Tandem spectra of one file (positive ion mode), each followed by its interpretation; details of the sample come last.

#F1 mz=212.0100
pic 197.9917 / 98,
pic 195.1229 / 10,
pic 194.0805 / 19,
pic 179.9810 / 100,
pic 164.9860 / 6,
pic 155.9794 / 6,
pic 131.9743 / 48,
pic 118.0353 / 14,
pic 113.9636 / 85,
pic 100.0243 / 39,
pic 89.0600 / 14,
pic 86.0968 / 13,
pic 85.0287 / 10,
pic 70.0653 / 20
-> Fragments with one fitting formula: 85.0287 C4H5O2+. Elutes at 0.4 min.

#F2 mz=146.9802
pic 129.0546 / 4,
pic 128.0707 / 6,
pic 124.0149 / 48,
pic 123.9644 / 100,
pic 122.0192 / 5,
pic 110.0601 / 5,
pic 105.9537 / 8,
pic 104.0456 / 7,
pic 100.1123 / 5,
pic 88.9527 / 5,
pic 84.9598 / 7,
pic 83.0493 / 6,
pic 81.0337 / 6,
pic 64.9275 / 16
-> No annotation. Elutes at 2.8 min.

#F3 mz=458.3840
pic 458.3839 / 100 "C26H52NO5+ precursor",
pic 423.8573 / 1,
pic 422.7406 / 2,
pic 133.0860 / 9,
pic 97.1012 / 2 "C7H13+",
pic 89.0598 / 13,
pic 87.0441 / 4 "C4H7O2+",
pic 83.0854 / 3 "C6H11+",
pic 80.9483 / 4,
pic 69.0701 / 2 "C5H9+",
pic 60.0812 / 2 "C3H10N+",
pic 59.0733 / 2,
pic 58.0656 / 8 "C3H8N+",
pic 55.0547 / 2 "C4H7+"
-> Tentative composition C26H52NO5+. This scan alone may not settle the call. (p = 0.80). Elutes at 4.4 min.

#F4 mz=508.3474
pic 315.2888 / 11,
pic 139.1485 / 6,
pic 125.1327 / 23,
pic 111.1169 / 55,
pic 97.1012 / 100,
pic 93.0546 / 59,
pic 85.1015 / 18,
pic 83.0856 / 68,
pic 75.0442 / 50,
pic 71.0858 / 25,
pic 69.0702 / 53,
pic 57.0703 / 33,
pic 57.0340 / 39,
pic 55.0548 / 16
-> Formula candidates: C25H50NO9+ (score 0.68, explains 95%). If right, neutral C25H46O9, [M+NH4]+. Assuming C25H50NO9+: main product ions: 315.2888 C19H39O3+, 139.1485 C10H19+, 125.1327 C9H17+, 111.1169 C8H15+, 97.1012 C7H13+, 93.0546 C3H9O3+, 85.1015 C6H13+, 83.0856 C6H11+, 75.0442 C3H7O2+, 71.0858 C5H11+, 69.0702 C5H9+, 57.0703 C4H9+, 57.0340 C3H5O+, 55.0548 C4H7+. Elutes at 4.5 min.

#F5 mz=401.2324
pic 401.2310 / 40 "C24H33O5+ precursor",
pic 269.1906 / 20 "C19H25O+",
pic 227.1435 / 16 "C16H19O+",
pic 213.1281 / 6 "C15H17O+",
pic 209.1335 / 16 "C16H17+",
pic 199.1129 / 6 "C14H15O+",
pic 187.1118 / 100 "C13H15O+",
pic 173.0966 / 6 "C12H13O+",
pic 147.0806 / 24 "C10H11O+",
pic 145.0651 / 8 "C10H9O+",
pic 115.0393 / 18 "C5H7O3+",
pic 89.0601 / 17,
pic 80.9483 / 19,
pic 73.0287 / 26 "C3H5O2+"
-> Tentative composition C24H33O5+. (p = 0.73). Elutes at 4.6 min.

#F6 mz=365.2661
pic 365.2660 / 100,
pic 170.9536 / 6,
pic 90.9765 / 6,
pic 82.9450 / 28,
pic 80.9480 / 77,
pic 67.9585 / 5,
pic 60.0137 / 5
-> Tentative composition C22H37O4+. This scan alone may not settle the call. Much of the strong signal is not assigned to this ion. Elutes at 5.3 min.

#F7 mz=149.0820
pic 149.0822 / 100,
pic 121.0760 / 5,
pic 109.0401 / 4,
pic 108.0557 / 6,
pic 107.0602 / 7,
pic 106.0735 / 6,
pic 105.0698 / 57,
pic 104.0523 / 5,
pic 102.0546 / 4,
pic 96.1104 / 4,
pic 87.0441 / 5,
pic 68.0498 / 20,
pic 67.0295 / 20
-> Ion C7H9N4+, likely [M+H]+ of C7H8N4; structure open. Elutes at 6.5 min.

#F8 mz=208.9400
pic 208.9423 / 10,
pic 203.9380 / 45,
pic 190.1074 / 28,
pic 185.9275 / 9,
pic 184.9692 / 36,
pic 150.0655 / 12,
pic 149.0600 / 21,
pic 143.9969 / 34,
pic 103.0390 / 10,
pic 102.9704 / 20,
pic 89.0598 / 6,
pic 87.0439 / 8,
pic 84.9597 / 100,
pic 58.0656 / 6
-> Likely inorganic or metal-containing ion. (p = 0.80). Elutes at 9.1 min.

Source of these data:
Source given for the study: environmental samples
Instrument: Q Exactive
Preparation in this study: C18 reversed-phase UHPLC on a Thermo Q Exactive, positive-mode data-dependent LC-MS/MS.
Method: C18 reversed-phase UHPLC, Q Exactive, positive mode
Data set: EMP 500 Metabolomics
Tags: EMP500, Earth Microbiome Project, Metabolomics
